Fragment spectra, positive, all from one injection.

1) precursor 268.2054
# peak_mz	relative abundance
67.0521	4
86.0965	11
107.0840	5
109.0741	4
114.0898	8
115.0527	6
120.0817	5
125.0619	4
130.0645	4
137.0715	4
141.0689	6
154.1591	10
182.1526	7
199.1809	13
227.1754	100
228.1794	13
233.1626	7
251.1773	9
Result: Tentative composition C14H26N3O2+. This ion alone may not settle the call. (p = 0.69). tR 3.8 min.
Assigned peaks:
  m/z 86.0965 C5H12N+
  m/z 141.0689 C11H9+
  m/z 154.1591 C10H20N+
  m/z 182.1526 C11H20NO+ (loss of C3H6N2O)
  m/z 199.1809 C11H23N2O+ (loss of C3H3NO)
  m/z 227.1754 C12H23N2O2+ (loss of C2H3N)

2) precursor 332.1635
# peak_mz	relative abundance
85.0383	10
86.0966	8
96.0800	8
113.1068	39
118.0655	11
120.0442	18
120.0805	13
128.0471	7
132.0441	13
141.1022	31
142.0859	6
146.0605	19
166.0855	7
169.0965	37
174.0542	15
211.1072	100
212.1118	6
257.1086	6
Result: Tentative composition C17H22N3O4+. (p = 0.70). tR 3.5 min.
Assigned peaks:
  m/z 86.0966 C5H12N+
  m/z 96.0800 C6H10N+
  m/z 113.1068 C6H13N2+
  m/z 118.0655 C8H8N+
  m/z 120.0442 C7H6NO+
  m/z 120.0805 C8H10N+
  m/z 132.0441 C8H6NO+
  m/z 141.1022 C7H13N2O+
  m/z 142.0859 C7H12NO2+
  m/z 146.0605 C9H8NO+
  m/z 166.0855 C9H12NO2+
  m/z 169.0965 C8H13N2O2+
  m/z 174.0542 C10H8NO2+
  m/z 211.1072 C10H15N2O3+

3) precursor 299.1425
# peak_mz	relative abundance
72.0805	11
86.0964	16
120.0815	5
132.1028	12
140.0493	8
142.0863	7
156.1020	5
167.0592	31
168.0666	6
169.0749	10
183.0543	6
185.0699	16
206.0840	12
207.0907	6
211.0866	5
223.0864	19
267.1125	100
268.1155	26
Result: Tentative composition C17H19N2O3+. This ion alone may not settle the call. (p = 0.76). tR 3.3 min.
Assigned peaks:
  m/z 72.0805 C4H10N+
  m/z 86.0964 C5H12N+
  m/z 120.0815 C8H10N+
  m/z 140.0493 C10H6N+
  m/z 142.0863 C7H12NO2+
  m/z 156.1020 C8H14NO2+
  m/z 167.0592 C11H7N2+
  m/z 169.0749 C11H9N2+
  m/z 183.0543 C11H7N2O+
  m/z 185.0699 C11H9N2O+
  m/z 206.0840 C14H10N2+•
  m/z 207.0907 C14H11N2+ (loss of C3H8O3)
  m/z 211.0866 C13H11N2O+ (loss of C4H8O2)
  m/z 223.0864 C14H11N2O+ (loss of C3H8O2)
  m/z 267.1125 C16H15N2O2+ (loss of CH4O)

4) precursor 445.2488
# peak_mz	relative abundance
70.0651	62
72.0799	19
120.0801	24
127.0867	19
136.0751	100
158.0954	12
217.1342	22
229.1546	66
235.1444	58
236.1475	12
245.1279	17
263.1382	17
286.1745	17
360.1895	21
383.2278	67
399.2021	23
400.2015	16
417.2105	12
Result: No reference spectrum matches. Tentative formulas, best first: C23H33N4O5+, score 0.14. Losses from the precursor: C2H4 to 417.2105, C2H6O to 399.2021. Fragments with one fitting formula: 158.0954 C11H12N+, 127.0867 C6H11N2O+, 120.0801 C8H10N+, 72.0799 C4H10N+, 70.0651 C4H8N+. tR 4.0 min.

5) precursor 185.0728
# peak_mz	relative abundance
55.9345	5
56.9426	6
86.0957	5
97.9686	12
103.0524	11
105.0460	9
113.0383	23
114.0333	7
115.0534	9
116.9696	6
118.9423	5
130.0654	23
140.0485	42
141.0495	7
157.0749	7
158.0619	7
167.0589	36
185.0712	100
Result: C11H9N2O+; most likely C11H8N2O as [M+H]+. No structure assigned. (p = 0.90). tR 4.2 min.
Assigned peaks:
  m/z 113.0383 C9H5+ (loss of C2H4N2O)
  m/z 115.0534 C9H7+ (loss of C2H2N2O)
  m/z 130.0654 C9H8N+ (loss of C2HNO)
  m/z 140.0485 C10H6N+ (loss of CH3NO)
  m/z 157.0749 C10H9N2+ (loss of CO)
  m/z 167.0589 C11H7N2+ (loss of H2O)
  m/z 185.0712 precursor

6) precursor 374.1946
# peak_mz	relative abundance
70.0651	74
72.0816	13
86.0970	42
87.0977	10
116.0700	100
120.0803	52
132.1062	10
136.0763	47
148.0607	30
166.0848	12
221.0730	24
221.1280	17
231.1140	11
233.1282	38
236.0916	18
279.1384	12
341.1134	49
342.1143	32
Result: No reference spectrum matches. Formula: undetermined. Fragments with one fitting formula: 136.0763 C8H10NO+, 120.0803 C8H10N+, 116.0700 C5H10NO2+, 86.0970 C5H12N+, 72.0816 C4H10N+, 70.0651 C4H8N+. tR 4.2 min.

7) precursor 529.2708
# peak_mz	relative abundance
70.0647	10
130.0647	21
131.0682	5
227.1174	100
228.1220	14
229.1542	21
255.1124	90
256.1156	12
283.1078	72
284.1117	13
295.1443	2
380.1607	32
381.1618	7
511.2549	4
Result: Tentative composition C27H37N4O7+. This ion alone may not settle the call. (p = 0.89). tR 4.4 min.
Assigned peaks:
  m/z 70.0647 C4H8N+
  m/z 130.0647 C9H8N+
  m/z 227.1174 C14H15N2O+
  m/z 229.1542 C11H21N2O3+
  m/z 255.1124 C15H15N2O2+
  m/z 283.1078 C16H15N2O3+
  m/z 380.1607 C21H22N3O4+
  m/z 511.2549 C27H35N4O6+ (loss of H2O)

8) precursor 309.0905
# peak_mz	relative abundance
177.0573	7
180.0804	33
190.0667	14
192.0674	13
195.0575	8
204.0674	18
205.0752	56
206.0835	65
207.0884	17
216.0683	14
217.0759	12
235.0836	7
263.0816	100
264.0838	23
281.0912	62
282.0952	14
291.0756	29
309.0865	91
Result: Tentatively Flazin, O=C(O)c1cc2c([nH]c3ccccc32)c(-c2ccc(CO)o2)n1 (C17H12N2O4, [M+H]+). (p = 0.51). tR 4.5 min.
Chance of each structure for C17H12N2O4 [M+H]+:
  0.51 Flazin, O=C(O)c1cc2c([nH]c3ccccc32)c(-c2ccc(CO)o2)n1
  0.03 O=C1c2ncccc2-c2[nH]c(=O)c3cc(CO)c(CO)cc3c21
  0.46 other
Assigned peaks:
  m/z 180.0804 C13H10N+
  m/z 192.0674 C13H8N2+•
  m/z 204.0674 C14H8N2+•
  m/z 205.0752 C14H9N2+
  m/z 206.0835 C14H10N2+•
  m/z 216.0683 C15H8N2+•
  m/z 217.0759 C15H9N2+ (loss of C2H4O4)
  m/z 263.0816 C16H11N2O2+ (loss of CH2O2)
  m/z 281.0912 C16H13N2O3+ (loss of CO)
  m/z 291.0756 C17H11N2O3+ (loss of H2O)
  m/z 309.0865 precursor

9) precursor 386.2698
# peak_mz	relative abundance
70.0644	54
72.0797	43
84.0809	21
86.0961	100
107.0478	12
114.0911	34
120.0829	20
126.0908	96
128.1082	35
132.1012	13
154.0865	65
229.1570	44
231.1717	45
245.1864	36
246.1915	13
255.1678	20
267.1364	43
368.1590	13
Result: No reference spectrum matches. Formula: undetermined. Fragments with one fitting formula: 154.0865 C8H12NO2+, 86.0961 C5H12N+, 84.0809 C5H10N+, 72.0797 C4H10N+, 70.0644 C4H8N+. tR 4.0 min.

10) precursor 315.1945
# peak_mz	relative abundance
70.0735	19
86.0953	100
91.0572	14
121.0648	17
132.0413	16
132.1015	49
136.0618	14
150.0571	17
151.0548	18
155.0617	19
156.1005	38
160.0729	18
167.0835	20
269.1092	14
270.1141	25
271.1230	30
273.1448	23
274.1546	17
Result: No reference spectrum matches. Tentative formulas, best first: C15H27N2O5+, score 0.18. Losses from the precursor: C3H6 to 273.1448. Fragments with one fitting formula: 86.0953 C5H12N+. tR 4.0 min.

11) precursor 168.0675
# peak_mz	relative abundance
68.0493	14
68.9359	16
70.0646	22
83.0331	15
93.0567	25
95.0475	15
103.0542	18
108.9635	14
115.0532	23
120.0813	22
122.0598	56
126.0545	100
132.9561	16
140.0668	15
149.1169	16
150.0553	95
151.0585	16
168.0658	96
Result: C8H10NO3+; most likely C8H9NO3 as [M+H]+. No structure assigned. (p = 0.80). tR 3.4 min.
Assigned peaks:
  m/z 68.0493 C4H6N+
  m/z 70.0646 C4H8N+ (loss of C4H2O3)
  m/z 93.0567 C6H7N+•
  m/z 122.0598 C7H8NO+ (loss of CH2O2)
  m/z 126.0545 C6H8NO2+ (loss of C2H2O)
  m/z 150.0553 C8H8NO2+ (loss of H2O)
  m/z 168.0658 precursor

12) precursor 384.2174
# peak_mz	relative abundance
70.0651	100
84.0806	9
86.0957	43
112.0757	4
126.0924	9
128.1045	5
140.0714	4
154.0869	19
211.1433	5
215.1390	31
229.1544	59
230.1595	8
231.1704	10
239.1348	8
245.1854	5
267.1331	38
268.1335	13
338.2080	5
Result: Tentative composition C18H30N3O6+. This spectrum alone may not be enough to confirm it. (p = 0.55). tR 3.8 min.
Assigned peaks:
  m/z 70.0651 C4H8N+
  m/z 84.0806 C5H10N+
  m/z 86.0957 C5H12N+
  m/z 112.0757 C6H10NO+
  m/z 154.0869 C8H12NO2+
  m/z 211.1433 C11H19N2O2+
  m/z 215.1390 C10H19N2O3+
  m/z 229.1544 C11H21N2O3+
  m/z 231.1704 C11H23N2O3+
  m/z 245.1854 C12H25N2O3+
  m/z 267.1331 C13H19N2O4+
  m/z 338.2080 C17H28N3O4+ (loss of CH2O2)

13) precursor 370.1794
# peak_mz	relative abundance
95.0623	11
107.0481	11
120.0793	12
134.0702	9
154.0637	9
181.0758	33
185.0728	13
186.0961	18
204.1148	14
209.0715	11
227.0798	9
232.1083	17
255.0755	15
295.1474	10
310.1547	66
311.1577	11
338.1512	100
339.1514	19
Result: Tentative composition C20H24N3O4+. (p = 0.81). tR 4.5 min.
Assigned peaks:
  m/z 107.0481 C7H7O+
  m/z 134.0702 C7H8N3+
  m/z 181.0758 C12H9N2+
  m/z 204.1148 C13H16O2+•
  m/z 209.0715 C13H9N2O+
  m/z 227.0798 C13H11N2O2+
  m/z 232.1083 C12H14N3O2+
  m/z 255.0755 C14H11N2O3+
  m/z 310.1547 C18H20N3O2+ (loss of C2H4O2)
  m/z 338.1512 C19H20N3O3+ (loss of CH4O)

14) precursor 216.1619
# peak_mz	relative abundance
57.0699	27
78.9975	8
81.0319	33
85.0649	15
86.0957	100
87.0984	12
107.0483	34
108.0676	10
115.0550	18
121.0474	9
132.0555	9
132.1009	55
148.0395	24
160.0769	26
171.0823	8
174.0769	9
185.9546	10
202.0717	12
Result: C11H22NO3+; most likely C11H21NO3 as [M+H]+. No structure assigned. Likely class: Carboxylic acids and derivatives. (p = 0.71). tR 3.9 min.
Assigned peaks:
  m/z 57.0699 C4H9+
  m/z 85.0649 C5H9O+
  m/z 86.0957 C5H12N+
  m/z 107.0483 C7H7O+
  m/z 115.0550 C9H7+
  m/z 132.1009 C6H14NO2+ (loss of C5H8O)

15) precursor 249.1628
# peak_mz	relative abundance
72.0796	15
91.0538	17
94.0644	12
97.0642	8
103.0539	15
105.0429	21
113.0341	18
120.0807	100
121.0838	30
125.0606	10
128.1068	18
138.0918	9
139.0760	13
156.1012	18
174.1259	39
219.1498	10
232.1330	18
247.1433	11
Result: Tentative composition C14H21N2O2+. (p = 0.62). tR 3.6 min.
Assigned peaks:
  m/z 72.0796 C4H10N+
  m/z 91.0538 C7H7+
  m/z 94.0644 C6H8N+
  m/z 97.0642 C6H9O+
  m/z 103.0539 C8H7+
  m/z 113.0341 C4H5N2O2+
  m/z 120.0807 C8H10N+
  m/z 128.1068 C7H14NO+
  m/z 138.0918 C8H12NO+
  m/z 139.0760 C8H11O2+
  m/z 156.1012 C8H14NO2+ (loss of C6H7N)
  m/z 219.1498 C13H19N2O+ (loss of CH2O)
  m/z 232.1330 C14H18NO2+ (loss of NH3)

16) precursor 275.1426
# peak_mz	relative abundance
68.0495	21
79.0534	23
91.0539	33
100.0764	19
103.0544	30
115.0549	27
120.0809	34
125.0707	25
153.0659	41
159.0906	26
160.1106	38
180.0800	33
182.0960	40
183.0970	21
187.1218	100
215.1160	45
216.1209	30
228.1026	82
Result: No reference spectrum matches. Tentative formulas, best first: C15H19N2O3+, score 0.23. Fragments with one fitting formula: 115.0549 C9H7+, 103.0544 C8H7+, 100.0764 C5H10NO+, 91.0539 C7H7+, 79.0534 C6H7+, 68.0495 C4H6N+. tR 3.6 min.

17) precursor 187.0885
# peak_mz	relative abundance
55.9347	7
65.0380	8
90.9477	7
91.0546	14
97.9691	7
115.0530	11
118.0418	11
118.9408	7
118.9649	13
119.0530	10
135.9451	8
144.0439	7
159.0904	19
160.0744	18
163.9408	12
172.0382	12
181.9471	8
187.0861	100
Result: Tentative composition C11H11N2O+. tR 3.5 min.

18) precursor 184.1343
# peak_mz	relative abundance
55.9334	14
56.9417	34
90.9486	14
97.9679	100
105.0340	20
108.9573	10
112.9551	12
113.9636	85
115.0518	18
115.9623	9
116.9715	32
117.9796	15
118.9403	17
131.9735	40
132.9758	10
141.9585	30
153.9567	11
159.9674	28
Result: Tentative composition C10H18NO2+. Much of the strong signal is not assigned to this ion. tR 4.6 min.

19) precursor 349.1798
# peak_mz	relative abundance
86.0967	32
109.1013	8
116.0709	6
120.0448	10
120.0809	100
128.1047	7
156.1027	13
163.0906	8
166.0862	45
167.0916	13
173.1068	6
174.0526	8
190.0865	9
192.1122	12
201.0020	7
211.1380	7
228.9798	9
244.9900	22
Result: Tentative composition C18H25N2O5+. Likely class: Carboxylic acids and derivatives. (p = 0.61). tR 4.5 min.
Assigned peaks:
  m/z 86.0967 C5H12N+
  m/z 109.1013 C8H13+
  m/z 116.0709 C5H10NO2+
  m/z 120.0448 C7H6NO+
  m/z 120.0809 C8H10N+
  m/z 166.0862 C9H12NO2+
  m/z 173.1068 C11H13N2+
  m/z 190.0865 C11H12NO2+

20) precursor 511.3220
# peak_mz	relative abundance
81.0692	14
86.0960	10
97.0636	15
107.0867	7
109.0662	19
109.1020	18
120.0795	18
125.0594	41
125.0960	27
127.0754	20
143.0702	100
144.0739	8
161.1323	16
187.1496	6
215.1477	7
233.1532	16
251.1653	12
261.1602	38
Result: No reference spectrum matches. Formula: undetermined. Fragments with one fitting formula: 161.1323 C12H17+, 109.1020 C8H13+, 86.0960 C5H12N+, 81.0692 C6H9+. tR 4.1 min.

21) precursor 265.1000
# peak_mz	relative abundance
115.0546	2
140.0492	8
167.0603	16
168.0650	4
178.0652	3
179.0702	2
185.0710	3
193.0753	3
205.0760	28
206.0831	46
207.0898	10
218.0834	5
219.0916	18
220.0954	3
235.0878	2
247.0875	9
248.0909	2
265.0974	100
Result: [M+H]+ of C16H12N2O2, probably Perlolyrine, OCc1ccc(-c2nccc3c2[nH]c2ccccc23)o1. (p = 0.76). tR 3.3 min.
Chance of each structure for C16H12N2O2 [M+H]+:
  0.76 Perlolyrine, OCc1ccc(-c2nccc3c2[nH]c2ccccc23)o1
  0.03 [2-(9H-pyrido[3,4-b]indol-1-yl)furan-3-yl]methanol, OCc1ccoc1-c1nccc2c1[nH]c1ccccc12
  0.21 other
Assigned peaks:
  m/z 140.0492 C10H6N+
  m/z 167.0603 C11H7N2+ (piece *c1nccc2c1[nH]c1ccccc12)
  m/z 178.0652 C13H8N+ (loss of C3H5NO2)
  m/z 185.0710 C11H9N2O+ (loss of C5H4O)
  m/z 193.0753 C13H9N2+ (loss of C3H4O2)
  m/z 205.0760 C14H9N2+ (loss of C2H4O2)
  m/z 206.0831 C14H10N2+•
  m/z 207.0898 C14H11N2+ (loss of C2H2O2)
  m/z 218.0834 C15H10N2+•
  m/z 219.0916 C15H11N2+ (loss of CH2O2)
  m/z 247.0875 C16H11N2O+ (loss of H2O)
  m/z 265.0974 precursor

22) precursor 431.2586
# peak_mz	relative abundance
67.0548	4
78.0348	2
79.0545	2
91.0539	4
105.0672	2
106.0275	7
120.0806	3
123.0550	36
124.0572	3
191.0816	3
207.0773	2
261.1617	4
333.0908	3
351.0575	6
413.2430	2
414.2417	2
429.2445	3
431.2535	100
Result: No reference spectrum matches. Tentative formulas, best first: C24H35N2O5+, score 0.19. Fragments with one fitting formula: 120.0806 C8H10N+, 91.0539 C7H7+, 67.0548 C5H7+. tR 4.1 min.

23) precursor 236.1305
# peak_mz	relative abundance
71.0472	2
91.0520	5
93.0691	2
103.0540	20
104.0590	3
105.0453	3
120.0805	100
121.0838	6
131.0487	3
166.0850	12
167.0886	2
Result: Tentatively Phe-C4:0, CCCC(=O)NC(Cc1ccccc1)C(=O)O (C13H17NO3, [M+H]+). Likely class: Carboxylic acids and derivatives. (p = 0.56). tR 3.5 min.
Chance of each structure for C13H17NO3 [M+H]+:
  0.56 Phe-C4:0, CCCC(=O)NC(Cc1ccccc1)C(=O)O
  0.06 2-(2-methylpropanoylamino)-3-phenylpropanoic acid, CC(C)C(=O)NC(Cc1ccccc1)C(=O)O
  0.38 other
Assigned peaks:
  m/z 103.0540 C8H7+
  m/z 120.0805 C8H10N+
  m/z 166.0850 C9H12NO2+ (loss of C4H6O)

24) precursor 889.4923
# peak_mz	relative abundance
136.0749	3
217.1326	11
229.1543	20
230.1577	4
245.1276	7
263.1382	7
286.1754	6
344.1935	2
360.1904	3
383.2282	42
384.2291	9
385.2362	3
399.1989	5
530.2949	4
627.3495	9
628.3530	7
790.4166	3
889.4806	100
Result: [M+H]+ of C46H64N8O10; a weak lead is CCC(C)C(NC(=O)C1CCCN1C(=O)CNC(=O)C1CCCN1C(=O)C(Cc1ccccc1)NC(=O)C1CCCN1C(=O)C(Cc1ccc(O)cc1)NC(=O)C(N)C(C)C)C(=O)O or something close to it. Likely class: Carboxylic acids and derivatives. (p = 0.51). tR 4.0 min.
Chance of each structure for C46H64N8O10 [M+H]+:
  0.38 CCC(C)C(NC(=O)C1CCCN1C(=O)CNC(=O)C1CCCN1C(=O)C(Cc1ccccc1)NC(=O)C1CCCN1C(=O)C(Cc1ccc(O)cc1)NC(=O)C(N)C(C)C)C(=O)O
  0.62 other
Assigned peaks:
  m/z 136.0749 C8H10NO+
  m/z 217.1326 C13H17N2O+
  m/z 229.1543 C11H21N2O3+
  m/z 245.1276 C14H17N2O2+
  m/z 263.1382 C14H19N2O3+
  m/z 628.3530 C29H50N5O10+
  m/z 790.4166 C41H56N7O9+ (loss of C5H9NO)
  m/z 889.4806 precursor

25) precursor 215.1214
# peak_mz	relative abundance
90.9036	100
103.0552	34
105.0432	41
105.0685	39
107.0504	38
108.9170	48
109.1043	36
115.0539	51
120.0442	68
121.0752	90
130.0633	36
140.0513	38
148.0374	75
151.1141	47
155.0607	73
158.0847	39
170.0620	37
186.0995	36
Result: Tentative composition C13H15N2O+. This spectrum alone may not be enough to confirm it. tR 3.7 min.

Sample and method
Acquired on: Xevo G2 Q-Tof
Study design: Saprobic Stachybotrys fungi isolated from semi-arid regions of Brazil were cultured with different additives, likely to induce spirolactam/spirolactone metabolites. Each treatment has a matching blank (medium) sample.
Run type: medium control
Dataset: Stachybotrys at
